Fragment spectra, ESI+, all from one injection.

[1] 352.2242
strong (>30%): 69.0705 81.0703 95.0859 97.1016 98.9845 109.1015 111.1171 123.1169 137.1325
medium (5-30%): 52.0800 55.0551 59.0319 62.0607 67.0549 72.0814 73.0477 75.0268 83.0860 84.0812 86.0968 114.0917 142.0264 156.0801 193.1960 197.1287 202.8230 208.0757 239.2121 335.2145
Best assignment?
Fragments with one fitting formula: 137.1325 C10H17+, 123.1169 C9H15+, 114.0917 C6H12NO+, 111.1171 C8H15+, 109.1015 C8H13+, 97.1016 C7H13+, 95.0859 C7H11+, 86.0968 C5H12N+, 84.0812 C5H10N+, 83.0860 C6H11+, 81.0703 C6H9+, 72.0814 C4H10N+, 69.0705 C5H9+, 67.0549 C5H7+, 62.0607 C2H8NO+. Formula candidates: C16H35NO5P+ 0.39. Eluted at 9.7 min.

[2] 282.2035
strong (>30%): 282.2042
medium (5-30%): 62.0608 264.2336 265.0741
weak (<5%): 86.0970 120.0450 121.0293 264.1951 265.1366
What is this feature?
Neutral losses: H2O to 264.1951. Fragments with one fitting formula: 86.0970 C5H12N+. Eluted at 9.7 min.

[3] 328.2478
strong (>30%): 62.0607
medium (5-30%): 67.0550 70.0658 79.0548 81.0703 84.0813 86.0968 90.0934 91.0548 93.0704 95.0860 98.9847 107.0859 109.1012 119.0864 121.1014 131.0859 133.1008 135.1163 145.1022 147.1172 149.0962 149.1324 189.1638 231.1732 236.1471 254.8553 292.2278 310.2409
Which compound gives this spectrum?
A weak lead: NAE 16:2;O2, C18H33NO4, [M+H]+. Eluted at 9.7 min.
Assigned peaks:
  62.0607: C2H8NO+
  67.0550: C5H7+
  70.0658: C4H8N+
  79.0548: C6H7+
  81.0703: C6H9+
  84.0813: C5H10N+
  86.0968: C5H12N+
  91.0548: C7H7+
  93.0704: C7H9+
  95.0860: C7H11+
  107.0859: C8H11+
  109.1012: C8H13+
  119.0864: C9H11+
  121.1014: C9H13+
  131.0859: C10H11+ loss of C8H23NO4
  133.1008: C10H13+ loss of C8H21NO4
  135.1163: C10H15+ loss of C8H19NO4
  145.1022: C11H13+ loss of C7H21NO4
  147.1172: C11H15+ loss of C7H19NO4
  149.0962: C10H13O+ loss of C8H21NO3
  149.1324: C11H17+ loss of C7H17NO4
  292.2278: C18H30NO2+ loss of 2 H2O

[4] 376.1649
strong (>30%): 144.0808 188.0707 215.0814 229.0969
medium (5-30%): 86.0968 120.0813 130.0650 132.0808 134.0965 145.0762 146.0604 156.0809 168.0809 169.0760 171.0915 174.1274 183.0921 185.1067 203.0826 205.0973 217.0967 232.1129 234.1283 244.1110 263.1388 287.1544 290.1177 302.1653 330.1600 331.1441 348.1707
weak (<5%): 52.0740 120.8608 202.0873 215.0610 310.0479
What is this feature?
C22H22N3O3+; most likely C22H21N3O3 as [M+H]+. No structure assigned. Eluted at 9.7 min.
Ranked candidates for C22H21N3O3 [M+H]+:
  0.15 O=C(CCc1c[nH]c2ccccc12)NC(Cc1c[nH]c2ccccc12)C(=O)O
  0.13 O=C(O)C1Cc2c([nH]c3ccccc23)C2CNC(Cc3ccccc3)C(=O)N12 (in silico)
  0.72 something else
Assigned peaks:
  86.0968: C5H12N+
  120.0813: C8H10N+
  130.0650: C9H8N+
  132.0808: C9H10N+
  134.0965: C9H12N+
  144.0808: C10H10N+
  145.0762: C9H9N2+
  146.0604: C9H8NO+
  156.0809: C11H10N+
  168.0809: C12H10N+
  169.0760: C11H9N2+
  171.0915: C11H11N2+
  174.1274: C12H16N+
  183.0921: C12H11N2+ loss of C10H11NO3
  188.0707: C11H10NO2+ loss of C11H12N2O
  202.0873: C12H12NO2+ loss of C10H10N2O
  203.0826: C11H11N2O2+ loss of C11H11NO
  205.0973: C11H13N2O2+ loss of C11H9NO
  215.0814: C12H11N2O2+ loss of C10H11NO
  229.0969: C13H13N2O2+ loss of C9H9NO
  232.1129: C17H14N+ loss of C5H8N2O3
  234.1283: C17H16N+ loss of C5H6N2O3
  287.1544: C20H19N2+ loss of C2H3NO3
  290.1177: C19H16NO2+ loss of C3H6N2O
  302.1653: C20H20N3+ loss of C2H2O3
  330.1600: C21H20N3O+ loss of CH2O2
  331.1441: C21H19N2O2+ loss of CH3NO
  348.1707: C21H22N3O2+ loss of CO

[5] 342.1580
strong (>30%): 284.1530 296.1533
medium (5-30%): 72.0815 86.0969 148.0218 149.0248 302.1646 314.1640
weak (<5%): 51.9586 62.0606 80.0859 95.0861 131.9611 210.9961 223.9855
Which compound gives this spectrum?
Neutral losses: CO to 314.1640, CH2O2 to 296.1533. Formula candidates: C13H28NO7S+ 0.62; C16H25ClN3O3+ 0.18. Top candidate: [M+H]+ of C13H27NO7S. Assuming C13H28NO7S+: main product ions: 314.1640 C12H28NO6S+, 296.1533 C12H26NO5S+, 284.1530 C11H26NO5S+, 148.0218 C8H6NS+, 95.0861 C7H11+, 86.0969 C5H12N+, 72.0815 C4H10N+. Eluted at 9.8 min.

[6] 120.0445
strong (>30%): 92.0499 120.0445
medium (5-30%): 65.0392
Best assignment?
[M+H-H2O]+ of C7H7NO2; probably 2-Aminobenzoic acid, Nc1ccccc1C(=O)O or a near isomer. Eluted at 9.8 min.
Ranked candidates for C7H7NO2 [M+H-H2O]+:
  0.23 2-Aminobenzoic acid, Nc1ccccc1C(=O)O
  0.77 something else
Assigned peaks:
  65.0392: C5H5+ loss of C2HNO
  92.0499: C6H6N+ loss of CO
  120.0445: C7H6NO+ precursor

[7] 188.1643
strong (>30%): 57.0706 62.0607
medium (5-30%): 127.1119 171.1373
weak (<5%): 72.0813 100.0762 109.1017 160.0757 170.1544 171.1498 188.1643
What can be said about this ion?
[M+H]+ of C10H21NO2; best candidate, uncertain: NAE 8:0, CCCCCCCC(=O)NCCO. Class: Organonitrogen compounds. Eluted at 9.8 min.
Ranked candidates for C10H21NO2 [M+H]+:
  0.68 NAE 8:0, CCCCCCCC(=O)NCCO
  0.32 something else
Assigned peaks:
  57.0706: C4H9+ loss of C6H13NO2
  62.0607: C2H8NO+ loss of C8H14O
  109.1017: C8H13+ loss of C2H9NO2
  127.1119: C8H15O+ loss of C2H7NO
  170.1544: C10H20NO+ loss of H2O
  188.1643: C10H22NO2+ precursor

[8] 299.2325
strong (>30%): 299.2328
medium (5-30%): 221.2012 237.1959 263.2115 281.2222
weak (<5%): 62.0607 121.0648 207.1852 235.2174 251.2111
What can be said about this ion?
Best ion formula, uncertain: C16H31N2O3+. Eluted at 9.8 min.
Assigned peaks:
  62.0607: C2H8NO+
  221.2012: C14H25N2+ loss of C2H6O3
  235.2174: C15H27N2+ loss of CH2O2 + H2O
  237.1959: C14H25N2O+ loss of C2H6O2
  281.2222: C16H29N2O2+ loss of H2O
  299.2328: C16H31N2O3+ precursor

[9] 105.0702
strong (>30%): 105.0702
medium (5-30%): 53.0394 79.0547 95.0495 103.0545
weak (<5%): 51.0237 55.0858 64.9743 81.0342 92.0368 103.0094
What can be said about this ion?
The ion is C8H9+. Eluted at 9.9 min.

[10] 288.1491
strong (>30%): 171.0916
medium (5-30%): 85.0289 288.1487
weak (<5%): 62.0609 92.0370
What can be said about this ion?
Best ion formula, uncertain: C19H18N3+. Eluted at 9.9 min.
Assigned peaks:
  171.0916: C11H11N2+ loss of C8H7N
  288.1487: C19H18N3+ precursor

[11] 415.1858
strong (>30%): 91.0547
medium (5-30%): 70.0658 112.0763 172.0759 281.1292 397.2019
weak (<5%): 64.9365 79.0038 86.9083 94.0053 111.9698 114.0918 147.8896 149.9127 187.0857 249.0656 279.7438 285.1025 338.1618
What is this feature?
Best ion formula, uncertain: C22H27N2O6+. Eluted at 9.9 min.
Ranked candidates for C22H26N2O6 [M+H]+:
  0.17 2,6-bis(phenylmethoxycarbonylamino)hexanoic acid, O=C(NCCCCC(NC(=O)OCc1ccccc1)C(=O)O)OCc1ccccc1
  0.06 CN(C(=O)OCc1ccccc1)C(CCCNC(=O)OCc1ccccc1)C(=O)O
  0.77 something else
Assigned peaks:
  70.0658: C4H8N+
  91.0547: C7H7+
  112.0763: C6H10NO+
  172.0759: C11H10NO+
  281.1292: C17H17N2O2+ loss of C5H10O4
  285.1025: C19H13N2O+ loss of C3H14O5

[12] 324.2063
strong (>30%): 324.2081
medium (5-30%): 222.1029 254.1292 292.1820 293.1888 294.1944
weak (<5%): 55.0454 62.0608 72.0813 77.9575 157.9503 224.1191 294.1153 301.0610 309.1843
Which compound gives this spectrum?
Best ion formula, uncertain: C20H26N3O+. Eluted at 9.9 min.
Assigned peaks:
  62.0608: C2H8NO+
  72.0813: C4H10N+
  222.1029: C14H12N3+ loss of C6H14O
  224.1191: C14H14N3+ loss of C6H12O
  254.1292: C15H16N3O+ loss of C5H10
  292.1820: C19H22N3+ loss of CH4O
  293.1888: C19H23N3+•
  309.1843: C19H23N3O+•
  324.2081: C20H26N3O+ precursor

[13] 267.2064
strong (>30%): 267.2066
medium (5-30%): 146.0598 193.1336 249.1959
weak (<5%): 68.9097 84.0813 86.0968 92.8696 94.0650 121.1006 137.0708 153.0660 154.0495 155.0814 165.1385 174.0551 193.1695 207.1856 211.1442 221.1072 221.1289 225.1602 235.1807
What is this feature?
Best ion formula, uncertain: C15H27N2O2+. Eluted at 9.9 min.
Assigned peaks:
  86.0968: C5H12N+ loss of C10H15NO2
  137.0708: C7H9N2O+ loss of C8H18O
  146.0598: C9H8NO+ loss of C6H19NO
  165.1385: C10H17N2+ loss of C5H10O2
  193.1336: C11H17N2O+ loss of C4H10O
  207.1856: C13H23N2+ loss of C2H4O2
  211.1442: C11H19N2O2+ loss of C4H8
  235.1807: C14H23N2O+ loss of CH4O
  267.2066: C15H27N2O2+ precursor

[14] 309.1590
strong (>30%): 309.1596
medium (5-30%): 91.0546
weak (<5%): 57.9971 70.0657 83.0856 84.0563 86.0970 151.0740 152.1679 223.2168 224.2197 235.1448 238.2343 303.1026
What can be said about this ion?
Best ion formula, uncertain: C19H21N2O2+. Eluted at 9.9 min.
Assigned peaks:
  70.0657: C4H8N+
  83.0856: C6H11+
  86.0970: C5H12N+
  91.0546: C7H7+
  309.1596: C19H21N2O2+ precursor

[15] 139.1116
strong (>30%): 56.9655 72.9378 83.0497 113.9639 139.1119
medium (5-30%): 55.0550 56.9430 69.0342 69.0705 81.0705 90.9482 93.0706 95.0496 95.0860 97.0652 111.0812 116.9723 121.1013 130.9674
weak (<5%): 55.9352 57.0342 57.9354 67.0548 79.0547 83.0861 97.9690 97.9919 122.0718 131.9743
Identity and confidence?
C9H15O+; most likely C9H14O as [M+H]+. No structure assigned. Eluted at 9.9 min.

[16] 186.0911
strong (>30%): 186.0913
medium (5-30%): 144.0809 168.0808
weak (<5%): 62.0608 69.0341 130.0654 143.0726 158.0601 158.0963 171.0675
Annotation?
C12H12NO+; most likely C12H11NO as [M+H]+. No structure assigned. Eluted at 9.9 min.
Assigned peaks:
  69.0341: C4H5O+ loss of C8H7N
  130.0654: C9H8N+ loss of C3H4O
  143.0726: C10H9N+•
  144.0809: C10H10N+ loss of C2H2O
  158.0601: C10H8NO+ loss of C2H4
  158.0963: C11H12N+ loss of CO
  168.0808: C12H10N+ loss of H2O
  171.0675: C11H9NO+•
  186.0913: C12H12NO+ precursor

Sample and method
Species: Caenorhabditis elegans
Mass spectrometer: Q Exactive HF
Run details: method: MS2 acquisition: top5; genotype: wild type (N2); material: spent medium (exo-metabolome)
Title: Modular metabolite assembly in C. elegans depends on carboxylesterases and formation of lysosome-related organelles
